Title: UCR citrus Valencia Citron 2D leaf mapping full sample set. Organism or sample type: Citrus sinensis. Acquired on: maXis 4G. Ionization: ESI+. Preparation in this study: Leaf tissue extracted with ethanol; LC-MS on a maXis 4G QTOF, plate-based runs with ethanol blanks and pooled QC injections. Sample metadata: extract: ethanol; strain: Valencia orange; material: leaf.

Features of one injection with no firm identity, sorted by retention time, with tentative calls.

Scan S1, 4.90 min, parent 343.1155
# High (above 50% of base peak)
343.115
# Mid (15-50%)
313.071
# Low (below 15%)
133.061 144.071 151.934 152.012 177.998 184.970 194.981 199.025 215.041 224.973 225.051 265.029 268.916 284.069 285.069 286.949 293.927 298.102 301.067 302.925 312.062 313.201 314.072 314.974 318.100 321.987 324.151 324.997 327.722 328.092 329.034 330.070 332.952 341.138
Tentatively 6-Demethoxytangeretin, COc1ccc(-c2cc(=O)c3c(OC)cc(OC)c(OC)c3o2)cc1 or a related isomer (C19H18O6, [M+H]+). A better scan would help confirm this.
Candidates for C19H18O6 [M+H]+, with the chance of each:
  6-Demethoxytangeretin, COc1ccc(-c2cc(=O)c3c(OC)cc(OC)c(OC)c3o2)cc1 0.39
  Scutellarein tetramethyl ether, COc1ccc(-c2cc(=O)c3c(OC)c(OC)c(OC)cc3o2)cc1 0.04
  other 0.57
Peaks:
  m/z 199.025 C8H7O6+
  m/z 313.071 C17H13O6+ (C2H6 lost)
  m/z 343.115 precursor

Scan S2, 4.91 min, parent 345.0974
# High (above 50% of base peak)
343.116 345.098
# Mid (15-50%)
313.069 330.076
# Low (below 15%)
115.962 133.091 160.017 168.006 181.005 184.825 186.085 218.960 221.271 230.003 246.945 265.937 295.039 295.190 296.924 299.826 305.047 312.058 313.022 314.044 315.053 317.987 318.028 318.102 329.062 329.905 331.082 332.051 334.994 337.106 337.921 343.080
Ion C18H17O7+, likely [M+H]+ of C18H16O7; structure open.

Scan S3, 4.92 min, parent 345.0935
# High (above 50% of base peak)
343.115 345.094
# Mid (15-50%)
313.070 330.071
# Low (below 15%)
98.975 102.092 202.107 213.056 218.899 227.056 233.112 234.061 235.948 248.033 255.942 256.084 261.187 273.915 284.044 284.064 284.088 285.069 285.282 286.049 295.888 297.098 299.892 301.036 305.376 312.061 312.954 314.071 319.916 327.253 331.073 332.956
The ion is C18H17O7+. A better scan would help confirm this.

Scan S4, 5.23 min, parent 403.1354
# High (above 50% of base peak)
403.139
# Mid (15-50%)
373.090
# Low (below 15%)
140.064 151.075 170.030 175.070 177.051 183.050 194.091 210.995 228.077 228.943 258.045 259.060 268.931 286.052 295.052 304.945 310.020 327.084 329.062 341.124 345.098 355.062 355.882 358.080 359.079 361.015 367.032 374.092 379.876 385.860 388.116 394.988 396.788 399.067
Tentatively Nobiletin, COc1ccc(-c2cc(=O)c3c(OC)c(OC)c(OC)c(OC)c3o2)cc1OC or a related isomer (C21H22O8, [M+H]+). Likely class: Flavonoids. A better scan would help confirm this.
Candidates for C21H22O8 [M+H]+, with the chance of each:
  Nobiletin, COc1ccc(-c2cc(=O)c3c(OC)c(OC)c(OC)c(OC)c3o2)cc1OC 0.25
  COc1ccc(OC)c(-c2cc(=O)c3c(OC)c(OC)c(OC)c(OC)c3o2)c1 0.05
  Hexamethylquercetagetin, COc1ccc(-c2oc3cc(OC)c(OC)c(OC)c3c(=O)c2OC)cc1OC 0.03
  other 0.67
Peaks:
  m/z 151.075 C9H11O2+
  m/z 183.050 C5H11O7+
  m/z 259.060 C14H11O5+
  m/z 327.084 C18H15O6+ (C3H8O2 lost)
  m/z 329.062 C17H13O7+ (C4H10O lost)
  m/z 345.098 C18H17O7+ (C3H6O lost)
  m/z 373.090 C19H17O8+ (C2H6 lost)
  m/z 403.139 precursor

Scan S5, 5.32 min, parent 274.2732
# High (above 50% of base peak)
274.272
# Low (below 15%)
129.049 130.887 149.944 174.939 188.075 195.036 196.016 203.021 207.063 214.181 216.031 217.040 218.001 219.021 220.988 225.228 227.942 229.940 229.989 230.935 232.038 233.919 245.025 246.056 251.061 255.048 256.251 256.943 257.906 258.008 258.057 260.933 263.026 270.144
The ion is C16H36NO2+. A better scan would help confirm this.

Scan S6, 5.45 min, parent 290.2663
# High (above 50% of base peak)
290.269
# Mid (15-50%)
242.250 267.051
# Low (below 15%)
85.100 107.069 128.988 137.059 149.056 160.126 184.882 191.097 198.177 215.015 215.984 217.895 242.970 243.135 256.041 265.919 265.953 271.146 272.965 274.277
Ion formula probably C16H36NO3+. A better scan would help confirm this.

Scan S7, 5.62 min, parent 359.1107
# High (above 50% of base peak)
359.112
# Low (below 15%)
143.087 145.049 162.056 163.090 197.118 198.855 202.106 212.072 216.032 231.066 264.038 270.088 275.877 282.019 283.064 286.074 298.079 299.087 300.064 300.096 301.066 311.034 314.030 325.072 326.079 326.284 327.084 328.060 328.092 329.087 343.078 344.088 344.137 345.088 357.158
Ion C19H19O7+, likely [M+H]+ of C19H18O7; structure open. Likely class: Flavonoids.
Candidates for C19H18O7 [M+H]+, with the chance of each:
  COc1cc(OC)c2c(=O)c(O)c(-c3ccc(OC)c(OC)c3)oc2c1 0.25
  COc1cc(OC)cc(-c2oc3cc(OC)cc(OC)c3c(=O)c2O)c1 0.07
  COc1ccc(-c2oc3cc(OC)cc(OC)c3c(=O)c2O)c(OC)c1 0.06
  COc1ccc(-c2oc3cc(OC)c(OC)c(O)c3c(=O)c2C)cc1O 0.04
  other 0.58
Peaks:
  m/z 145.049 C6H9O4+
  m/z 231.066 C13H11O4+
  m/z 325.072 C18H13O6+ (CH6O lost)
  m/z 343.078 C18H15O7+ (CH4 lost)
  m/z 359.112 precursor

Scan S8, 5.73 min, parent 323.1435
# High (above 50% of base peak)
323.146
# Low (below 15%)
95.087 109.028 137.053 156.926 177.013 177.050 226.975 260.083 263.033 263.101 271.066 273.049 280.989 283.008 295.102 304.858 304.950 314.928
Ion formula probably C15H24NaO6+. Another ion of the same compound would help confirm this.

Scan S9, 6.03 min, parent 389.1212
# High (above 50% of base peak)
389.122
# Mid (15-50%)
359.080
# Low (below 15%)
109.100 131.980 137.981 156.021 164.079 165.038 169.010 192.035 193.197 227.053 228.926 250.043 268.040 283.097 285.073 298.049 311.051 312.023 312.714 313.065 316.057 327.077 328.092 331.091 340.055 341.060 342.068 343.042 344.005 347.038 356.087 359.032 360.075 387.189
Ion C20H21O8+, likely [M+H]+ of C20H20O8; structure open.

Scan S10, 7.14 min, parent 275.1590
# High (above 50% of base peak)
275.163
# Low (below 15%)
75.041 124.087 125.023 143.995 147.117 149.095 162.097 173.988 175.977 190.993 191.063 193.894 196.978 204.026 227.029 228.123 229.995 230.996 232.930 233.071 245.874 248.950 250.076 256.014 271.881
Ion formula probably C15H24NaO3+. Another ion of the same compound would help confirm this.

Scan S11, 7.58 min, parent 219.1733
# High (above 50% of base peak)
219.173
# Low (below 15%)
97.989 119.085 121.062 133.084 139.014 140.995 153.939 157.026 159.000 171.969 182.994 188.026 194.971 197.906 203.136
Ion formula probably C15H23O+. A better scan would help confirm this.

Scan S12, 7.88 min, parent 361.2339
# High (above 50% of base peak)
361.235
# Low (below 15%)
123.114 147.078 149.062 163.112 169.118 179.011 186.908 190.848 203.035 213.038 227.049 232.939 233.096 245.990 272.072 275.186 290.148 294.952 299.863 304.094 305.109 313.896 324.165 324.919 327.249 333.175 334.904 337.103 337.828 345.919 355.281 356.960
Ion formula probably C20H34NaO4+. A better scan would help confirm this.

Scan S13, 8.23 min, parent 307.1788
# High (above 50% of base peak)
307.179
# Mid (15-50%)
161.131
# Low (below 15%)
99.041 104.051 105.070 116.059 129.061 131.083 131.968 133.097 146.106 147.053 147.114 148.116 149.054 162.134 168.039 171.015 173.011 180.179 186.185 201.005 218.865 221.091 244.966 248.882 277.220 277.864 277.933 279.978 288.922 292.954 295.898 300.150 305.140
The ion is C20H23N2O+. A better scan would help confirm this.
Peaks:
  m/z 161.131 C12H17+
  m/z 307.179 precursor

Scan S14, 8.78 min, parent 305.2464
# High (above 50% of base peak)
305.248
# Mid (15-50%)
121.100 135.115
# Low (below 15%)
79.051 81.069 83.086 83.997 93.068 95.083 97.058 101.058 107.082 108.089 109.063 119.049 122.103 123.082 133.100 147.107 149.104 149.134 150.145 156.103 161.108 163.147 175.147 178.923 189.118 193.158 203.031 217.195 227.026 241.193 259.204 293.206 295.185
The ion is C20H33O2+.

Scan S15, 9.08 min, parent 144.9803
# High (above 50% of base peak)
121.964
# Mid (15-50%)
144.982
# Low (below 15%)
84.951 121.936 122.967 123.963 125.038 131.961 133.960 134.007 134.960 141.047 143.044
Reads as inorganic or metal-containing ion.

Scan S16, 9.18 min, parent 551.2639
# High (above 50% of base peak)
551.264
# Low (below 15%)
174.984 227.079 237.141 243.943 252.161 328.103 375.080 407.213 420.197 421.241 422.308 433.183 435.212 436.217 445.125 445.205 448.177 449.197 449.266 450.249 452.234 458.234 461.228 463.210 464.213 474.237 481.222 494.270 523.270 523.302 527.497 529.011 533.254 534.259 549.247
Mass differences fit H2O to 533.254, CO to 523.270.
